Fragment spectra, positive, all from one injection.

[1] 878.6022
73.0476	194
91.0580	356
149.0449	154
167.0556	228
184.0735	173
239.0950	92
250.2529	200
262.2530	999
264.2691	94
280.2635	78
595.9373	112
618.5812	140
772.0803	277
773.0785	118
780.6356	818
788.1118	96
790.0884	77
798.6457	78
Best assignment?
Likely the lipid SHexCer 40:2;O3 (C46H87NO12S, [M+H]+). Estimated probability 0.75. It comes off at 1076 s.
Annotated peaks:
  91.0580 C4H11S+
  149.0449 C5H9O5+
  167.0556 C5H11O6+
  250.2529 C17H32N+
  262.2530 C18H32N+
  264.2691 C18H34N+
  280.2635 C18H34NO+
  798.6457 C46H88NO9+ loss of SO3

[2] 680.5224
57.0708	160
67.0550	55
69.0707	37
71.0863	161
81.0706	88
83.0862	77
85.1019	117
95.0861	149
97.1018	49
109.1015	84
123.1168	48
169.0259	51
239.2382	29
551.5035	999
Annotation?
[M+NH4]+ of C36H71O8P; a weak lead is CCCCCCCCCCCCCCCC(=O)OCC(COP(=O)(O)OC)OC(=O)CCCCCCCCCCCCCCC or something close to it. Estimated probability 0.63. It comes off at 1065 s.
Annotated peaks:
  57.0708 C4H9+
  67.0550 C5H7+
  71.0863 C5H11+
  81.0706 C6H9+
  83.0862 C6H11+
  85.1019 C6H13+
  95.0861 C7H11+
  97.1018 C7H13+
  109.1015 C8H13+
  123.1168 C9H15+
  169.0259 C4H10O5P+
  551.5035 C35H67O4+
Possible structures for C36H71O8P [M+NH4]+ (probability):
  CCCCCCCCCCCCCCCC(=O)OCC(COP(=O)(O)OC)OC(=O)CCCCCCCCCCCCCCC 0.63
  something else 0.37

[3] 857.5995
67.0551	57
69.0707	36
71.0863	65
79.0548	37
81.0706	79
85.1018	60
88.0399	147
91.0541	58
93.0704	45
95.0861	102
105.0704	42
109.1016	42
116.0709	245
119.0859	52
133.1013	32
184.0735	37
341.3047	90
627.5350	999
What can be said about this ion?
By mass alone: 119.0859 C9H11+, 116.0709 C5H10NO2+, 95.0861 C7H11+, 91.0541 C7H7+, 88.0399 C3H6NO2+, 85.1018 C6H13+, 81.0706 C6H9+, 71.0863 C5H11+, 67.0551 C5H7+. It comes off at 1063 s.

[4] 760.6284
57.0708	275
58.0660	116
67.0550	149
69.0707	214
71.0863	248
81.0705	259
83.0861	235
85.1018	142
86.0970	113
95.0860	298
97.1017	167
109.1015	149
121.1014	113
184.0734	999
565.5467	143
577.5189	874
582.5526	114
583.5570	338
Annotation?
By mass alone: 121.1014 C9H13+, 109.1015 C8H13+, 97.1017 C7H13+, 95.0860 C7H11+, 86.0970 C5H12N+, 85.1018 C6H13+, 83.0861 C6H11+, 81.0705 C6H9+, 71.0863 C5H11+, 69.0707 C5H9+, 67.0550 C5H7+, 58.0660 C3H8N+, 57.0708 C4H9+. It comes off at 1070 s.

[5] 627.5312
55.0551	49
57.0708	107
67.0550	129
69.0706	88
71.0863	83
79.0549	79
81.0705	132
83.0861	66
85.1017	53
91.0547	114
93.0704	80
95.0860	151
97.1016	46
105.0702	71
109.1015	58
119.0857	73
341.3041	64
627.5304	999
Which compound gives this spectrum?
Formula candidates: C36H71N2O6+ (score 0.57, explains 95%). Under C36H71N2O6+: peaks explained: 119.0857 C9H11+, 109.1015 C8H13+, 105.0702 C8H9+, 97.1016 C7H13+, 95.0860 C7H11+, 93.0704 C7H9+, 91.0547 C7H7+, 85.1017 C6H13+, 83.0861 C6H11+, 81.0705 C6H9+, 79.0549 C6H7+, 71.0863 C5H11+, 69.0706 C5H9+, 67.0550 C5H7+, 57.0708 C4H9+, 55.0551 C4H7+. It comes off at 1070 s.

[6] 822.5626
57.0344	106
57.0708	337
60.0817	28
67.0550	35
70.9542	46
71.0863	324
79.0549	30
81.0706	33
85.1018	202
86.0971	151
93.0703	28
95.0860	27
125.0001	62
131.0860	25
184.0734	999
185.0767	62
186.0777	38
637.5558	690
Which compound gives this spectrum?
Likely formula C46H80NO9P ([M+H]+, ion C46H81NO9P+). Class: Glycerophospholipids. Estimated probability 0.75. It comes off at 1069 s.
Annotated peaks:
  57.0344 C3H5O+
  57.0708 C4H9+
  71.0863 C5H11+
  85.1018 C6H13+
  86.0971 C5H12N+
  125.0001 C2H6O4P+

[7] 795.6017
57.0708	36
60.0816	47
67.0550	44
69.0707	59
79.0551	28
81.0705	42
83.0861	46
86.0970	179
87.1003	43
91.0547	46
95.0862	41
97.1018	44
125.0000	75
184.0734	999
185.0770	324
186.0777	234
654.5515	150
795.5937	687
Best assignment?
By mass alone: 86.0970 C5H12N+, 69.0707 C5H9+. It comes off at 1068 s.

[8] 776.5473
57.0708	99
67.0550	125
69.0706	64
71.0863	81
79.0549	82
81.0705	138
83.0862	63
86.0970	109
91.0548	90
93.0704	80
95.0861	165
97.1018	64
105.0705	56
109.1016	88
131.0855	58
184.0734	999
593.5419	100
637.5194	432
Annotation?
By mass alone: 131.0855 C10H11+, 109.1016 C8H13+, 105.0705 C8H9+, 97.1018 C7H13+, 95.0861 C7H11+, 93.0704 C7H9+, 91.0548 C7H7+, 86.0970 C5H12N+, 83.0862 C6H11+, 81.0705 C6H9+, 79.0549 C6H7+, 71.0863 C5H11+, 69.0706 C5H9+, 67.0550 C5H7+. It comes off at 1068 s.

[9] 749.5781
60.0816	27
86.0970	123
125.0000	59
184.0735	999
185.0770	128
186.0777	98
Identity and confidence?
Formula candidates: C40H82N2O8P+ (score 0.32, explains 92%). By mass alone: 86.0970 C5H12N+. It comes off at 1066 s.

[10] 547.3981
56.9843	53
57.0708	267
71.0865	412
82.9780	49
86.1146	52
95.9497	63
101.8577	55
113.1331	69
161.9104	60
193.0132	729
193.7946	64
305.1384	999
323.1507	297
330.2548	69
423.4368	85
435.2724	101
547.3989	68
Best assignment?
Likely formula C33H54O6 ([M+H]+, ion C33H55O6+). Class: Benzene and substituted derivatives. Estimated probability 0.96. It comes off at 1065 s.
Annotated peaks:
  57.0708 C4H9+
  71.0865 C5H11+
  113.1331 C8H17+
  193.0132 C9H5O5+
  305.1384 C17H21O5+
  323.1507 C17H23O6+
  547.3989 precursor
Possible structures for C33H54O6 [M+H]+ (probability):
  Tris(2-ethylhexyl)trimellitate, CCCCC(CC)COC(=O)c1ccc(C(=O)OCC(CC)CCCC)c(C(=O)OCC(CC)CCCC)c1 0.30
  tris(6-methylheptyl) benzene-1,2,4-tricarboxylate, CC(C)CCCCCOC(=O)c1ccc(C(=O)OCCCCCC(C)C)c(C(=O)OCCCCCC(C)C)c1 0.12
  trioctyl benzene-1,2,4-tricarboxylate, CCCCCCCCOC(=O)c1ccc(C(=O)OCCCCCCCC)c(C(=O)OCCCCCCCC)c1 0.11
  tris(2-ethylhexyl) benzene-1,2,3-tricarboxylate, CCCCC(CC)COC(=O)c1cccc(C(=O)OCC(CC)CCCC)c1C(=O)OCC(CC)CCCC 0.04
  tris(6-methylheptyl) benzene-1,2,3-tricarboxylate, CC(C)CCCCCOC(=O)c1cccc(C(=O)OCCCCCC(C)C)c1C(=O)OCCCCCC(C)C 0.04
  something else 0.39

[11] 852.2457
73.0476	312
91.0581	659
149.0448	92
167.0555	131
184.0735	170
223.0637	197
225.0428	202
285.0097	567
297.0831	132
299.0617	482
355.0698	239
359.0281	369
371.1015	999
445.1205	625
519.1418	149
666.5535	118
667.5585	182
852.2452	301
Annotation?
Likely siloxane background ion. A better scan would help confirm this. Estimated probability 0.93. It comes off at 1062 s.

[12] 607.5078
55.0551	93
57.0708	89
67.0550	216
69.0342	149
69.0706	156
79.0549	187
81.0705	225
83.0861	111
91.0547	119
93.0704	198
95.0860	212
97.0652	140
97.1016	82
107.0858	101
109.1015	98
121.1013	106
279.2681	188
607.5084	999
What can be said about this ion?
Best ion formula, uncertain: C41H67O3+. It comes off at 1074 s.
Annotated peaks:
  55.0551 C4H7+
  57.0708 C4H9+
  67.0550 C5H7+
  69.0342 C4H5O+
  69.0706 C5H9+
  79.0549 C6H7+
  81.0705 C6H9+
  83.0861 C6H11+
  91.0547 C7H7+
  93.0704 C7H9+
  95.0860 C7H11+
  97.0652 C6H9O+
  97.1016 C7H13+
  107.0858 C8H11+
  109.1015 C8H13+
  121.1013 C9H13+
  607.5084 precursor

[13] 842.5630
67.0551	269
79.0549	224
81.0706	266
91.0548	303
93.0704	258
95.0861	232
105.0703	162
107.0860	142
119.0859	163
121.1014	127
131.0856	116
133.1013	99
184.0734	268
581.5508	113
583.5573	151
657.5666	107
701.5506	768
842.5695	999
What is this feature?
Best ion formula, uncertain: C47H82NNaO8P+. This ion alone may not settle the call. Estimated probability 0.53. It comes off at 1074 s.
Annotated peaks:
  67.0551 C5H7+
  79.0549 C6H7+
  81.0706 C6H9+
  91.0548 C7H7+
  93.0704 C7H9+
  95.0861 C7H11+
  105.0703 C8H9+
  107.0860 C8H11+
  119.0859 C9H11+
  121.1014 C9H13+
  131.0856 C10H11+
  133.1013 C10H13+
  581.5508 C37H73O4+
  701.5506 C45H74NaO4+
  842.5695 precursor

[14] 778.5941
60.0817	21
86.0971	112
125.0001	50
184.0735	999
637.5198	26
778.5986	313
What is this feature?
Likely formula C42H85NO9P ([M]+, ion C42H85NO9P+). Class: Glycerophospholipids. Estimated probability 0.75. It comes off at 1062 s.
Annotated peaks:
  86.0971 C5H12N+
  125.0001 C2H6O4P+
  778.5986 precursor

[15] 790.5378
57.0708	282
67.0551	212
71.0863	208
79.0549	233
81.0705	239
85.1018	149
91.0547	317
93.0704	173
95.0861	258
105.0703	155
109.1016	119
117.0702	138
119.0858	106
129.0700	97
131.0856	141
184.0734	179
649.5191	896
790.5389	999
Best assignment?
The ion is C45H77NO8P+. Class: Glycerophospholipids. Estimated probability 1.00. It comes off at 1072 s.
Annotated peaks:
  57.0708 C4H9+
  67.0551 C5H7+
  71.0863 C5H11+
  79.0549 C6H7+
  81.0705 C6H9+
  85.1018 C6H13+
  91.0547 C7H7+
  93.0704 C7H9+
  95.0861 C7H11+
  105.0703 C8H9+
  109.1016 C8H13+
  117.0702 C9H9+
  119.0858 C9H11+
  129.0700 C10H9+
  131.0856 C10H11+
  790.5389 precursor

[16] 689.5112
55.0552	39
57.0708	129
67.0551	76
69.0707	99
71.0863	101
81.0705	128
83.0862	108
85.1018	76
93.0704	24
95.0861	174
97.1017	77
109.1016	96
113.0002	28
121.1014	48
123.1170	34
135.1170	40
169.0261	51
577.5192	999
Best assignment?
Likely formula C38H73O8P ([M+H]+, ion C38H74O8P+). Class: Glycerophospholipids. Estimated probability 1.00. It comes off at 1061 s.
Annotated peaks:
  57.0708 C4H9+
  67.0551 C5H7+
  69.0707 C5H9+
  71.0863 C5H11+
  81.0705 C6H9+
  83.0862 C6H11+
  85.1018 C6H13+
  95.0861 C7H11+
  97.1017 C7H13+
  109.1016 C8H13+
  121.1014 C9H13+
  169.0261 C4H10O5P+
  577.5192 C37H69O4+
Possible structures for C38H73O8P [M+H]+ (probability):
  CCCCCCCCC=CCCCCCCCC(=O)OC(COC(=O)CCCCCCCCCCCCCCC)COP(=O)(O)OC 0.30
  CCCCCCCCC=CCCCCCCCCCCCC(=O)OC(COC(=O)CCCCCCCCCCC)COP(=O)(O)OC 0.07
  CCCCCCCCCC=CCCCCCCCCCC(=O)OC(COC(=O)CCCCCCCCCCCC)COP(=O)(O)OC 0.07
  CCCCCCCCC=CCCCCCCCCCC(=O)OC(COC(=O)CCCCCCCCCCCCC)COP(=O)(O)OC 0.04
  something else 0.52

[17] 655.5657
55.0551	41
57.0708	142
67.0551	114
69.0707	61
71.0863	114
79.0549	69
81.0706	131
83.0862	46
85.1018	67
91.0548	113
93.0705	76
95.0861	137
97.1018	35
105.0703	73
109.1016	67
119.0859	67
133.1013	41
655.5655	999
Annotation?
Best ion formula, uncertain: C43H75O4+. It comes off at 1074 s.
Annotated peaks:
  55.0551 C4H7+
  57.0708 C4H9+
  67.0551 C5H7+
  69.0707 C5H9+
  71.0863 C5H11+
  79.0549 C6H7+
  81.0706 C6H9+
  83.0862 C6H11+
  85.1018 C6H13+
  91.0548 C7H7+
  93.0705 C7H9+
  95.0861 C7H11+
  97.1018 C7H13+
  105.0703 C8H9+
  109.1016 C8H13+
  119.0859 C9H11+
  133.1013 C10H13+
  655.5655 precursor

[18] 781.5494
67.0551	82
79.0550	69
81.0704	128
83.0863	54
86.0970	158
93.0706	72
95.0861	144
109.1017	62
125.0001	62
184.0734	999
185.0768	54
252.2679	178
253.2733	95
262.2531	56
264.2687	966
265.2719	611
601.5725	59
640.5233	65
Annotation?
Best ion formula, uncertain: C43H78N2O8P+. This ion alone may not settle the call. Estimated probability 0.65. It comes off at 1071 s.
Annotated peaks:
  67.0551 C5H7+
  79.0550 C6H7+
  81.0704 C6H9+
  83.0863 C6H11+
  86.0970 C5H12N+
  93.0706 C7H9+
  95.0861 C7H11+
  109.1017 C8H13+
  125.0001 C2H6O4P+
  262.2531 C18H32N+
  264.2687 C18H34N+

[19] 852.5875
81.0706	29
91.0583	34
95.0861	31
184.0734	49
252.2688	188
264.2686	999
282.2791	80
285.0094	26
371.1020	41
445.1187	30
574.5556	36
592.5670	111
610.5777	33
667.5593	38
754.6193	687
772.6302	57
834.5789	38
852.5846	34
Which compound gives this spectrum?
Likely the lipid SHexCer 38:1;O3 (C44H85NO12S, [M+H]+). Estimated probability 0.75. It comes off at 1068 s.
Annotated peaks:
  252.2688 C17H34N+
  264.2686 C18H34N+
  282.2791 C18H36NO+
  371.1020 C13H23O10S+
  592.5670 C38H74NO3+
  754.6193 C44H84NO8+ loss of H2O4S
  772.6302 C44H86NO9+ loss of SO3
  852.5846 precursor

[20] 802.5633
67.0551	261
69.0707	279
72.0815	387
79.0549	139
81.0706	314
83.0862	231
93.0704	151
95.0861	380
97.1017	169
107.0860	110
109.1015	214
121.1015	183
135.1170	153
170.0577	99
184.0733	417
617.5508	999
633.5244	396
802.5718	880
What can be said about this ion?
By mass alone: 135.1170 C10H15+, 121.1015 C9H13+, 109.1015 C8H13+, 107.0860 C8H11+, 97.1017 C7H13+, 95.0861 C7H11+, 93.0704 C7H9+, 83.0862 C6H11+, 81.0706 C6H9+, 79.0549 C6H7+, 72.0815 C4H10N+, 69.0707 C5H9+, 67.0551 C5H7+. It comes off at 1072 s.

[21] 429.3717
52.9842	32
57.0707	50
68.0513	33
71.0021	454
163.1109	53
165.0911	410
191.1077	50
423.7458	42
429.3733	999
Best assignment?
Best ion formula, uncertain: C29H49O2+. The call may need more than this one scan. Estimated probability 0.73. It comes off at 1060 s.
Annotated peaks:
  57.0707 C4H9+
  165.0911 C10H13O2+
  191.1077 C12H15O2+
  429.3733 precursor
Possible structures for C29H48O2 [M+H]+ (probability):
  CCC(CCC(C)C1CCC2C3C(=O)C=C4CC(O)CCC4(C)C3CCC12C)C(C)C 0.22
  Stigmastane-3,6-dione, CCC(CCC(C)C1CCC2C3CC(=O)C4CC(=O)CCC4(C)C3CCC12C)C(C)C 0.03
  CCC(CCC(C)C1CCC2C3C(C=O)=C4CC(O)CCC4(C)C3CCC12C)C(C)C 0.03
  something else 0.72

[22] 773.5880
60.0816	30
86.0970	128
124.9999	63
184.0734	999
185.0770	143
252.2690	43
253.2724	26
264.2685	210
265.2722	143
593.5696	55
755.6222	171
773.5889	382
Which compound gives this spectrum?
[M+H]+ of C43H82NO8P; probably PE-NMe2(18:0/18:2(9Z,12Z)), CCCCCC=CCC=CCCCCCCCC(=O)OC(COC(=O)CCCCCCCCCCCCCCCCC)COP(=O)(O)OCCN(C)C or a near isomer. Class: Glycerophospholipids. The selected precursor is its M+1 isotope peak. Estimated probability 0.77. It comes off at 1066 s.

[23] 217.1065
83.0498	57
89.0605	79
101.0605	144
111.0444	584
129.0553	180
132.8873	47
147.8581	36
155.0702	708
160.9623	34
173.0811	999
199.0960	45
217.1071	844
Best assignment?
Tentatively Lactone G (AA-DEG), O=C1CCCCC(=O)OCCOCCO1 (C10H16O5, [M+H]+). Estimated probability 0.61. It comes off at 1069 s.
Annotated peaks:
  83.0498 C5H7O+
  89.0605 C4H9O2+
  101.0605 C5H9O2+
  111.0444 C6H7O2+
  129.0553 C6H9O3+ loss of C4H8O2
  155.0702 C8H11O3+ loss of C2H6O2
  173.0811 C8H13O4+ loss of C2H4O
  217.1071 precursor
Possible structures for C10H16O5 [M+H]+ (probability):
  Lactone G (AA-DEG), O=C1CCCCC(=O)OCCOCCO1 0.61
  something else 0.39

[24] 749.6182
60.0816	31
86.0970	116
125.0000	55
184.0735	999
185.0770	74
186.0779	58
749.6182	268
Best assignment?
Formula candidates: C41H86N2O7P+ (score 0.20, explains 91%). By mass alone: 86.0970 C5H12N+. It comes off at 1064 s.

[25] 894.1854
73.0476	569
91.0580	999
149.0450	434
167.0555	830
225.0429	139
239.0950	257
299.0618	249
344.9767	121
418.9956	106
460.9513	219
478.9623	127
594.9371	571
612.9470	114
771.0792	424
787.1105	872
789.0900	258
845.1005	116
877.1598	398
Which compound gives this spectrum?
Likely siloxane background ion. Estimated probability 0.95. It comes off at 1077 s.

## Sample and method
Organism or sample type: Mus musculus
Mass spectrometer: Q Exactive
Study design: LC-MS/MS data from mouse whole brain lipid extracts and lipid standard mixes were acquired to support FDR-controlled metabolite annotation for imaging mass spectrometry. The runs differ mainly in collision energy and sample type (brain extract vs standard mix).
Preparation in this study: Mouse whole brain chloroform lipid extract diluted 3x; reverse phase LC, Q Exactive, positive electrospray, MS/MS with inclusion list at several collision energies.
Extract: chloroform lipid extract, 3x diluted
Method: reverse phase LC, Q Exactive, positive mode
Genotype: wild type
Material: whole brain
Data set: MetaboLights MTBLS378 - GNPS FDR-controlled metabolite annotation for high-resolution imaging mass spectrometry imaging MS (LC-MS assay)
